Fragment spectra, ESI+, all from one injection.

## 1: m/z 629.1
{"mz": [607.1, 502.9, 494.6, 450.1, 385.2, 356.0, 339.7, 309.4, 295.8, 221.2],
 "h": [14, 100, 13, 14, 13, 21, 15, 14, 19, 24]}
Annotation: Reads as inorganic or metal-containing ion. (p = 0.65). Retention time: 45.5 min.

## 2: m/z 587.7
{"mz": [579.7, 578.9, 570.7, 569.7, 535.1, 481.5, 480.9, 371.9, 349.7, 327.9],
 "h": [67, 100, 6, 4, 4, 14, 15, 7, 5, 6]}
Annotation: Reads as inorganic or metal-containing ion. (p = 0.65). Retention time: 45.4 min.

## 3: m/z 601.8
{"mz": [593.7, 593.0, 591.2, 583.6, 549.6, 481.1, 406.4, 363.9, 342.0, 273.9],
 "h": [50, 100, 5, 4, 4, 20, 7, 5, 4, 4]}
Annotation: Reads as inorganic or metal-containing ion. (p = 0.65). Retention time: 45.0 min.

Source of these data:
Sample origin: Halalkaliarchaeum desulfuricum
Acquired on: LTQ XL
Setting: hypersaline lake isolate
Material: archaeal biomass lipid extract
Project: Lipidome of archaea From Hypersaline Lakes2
Tags: amylolytic natronoarchaea, sulfur-respiring haloarchaea, hypersaline lakes, lipids, archaea
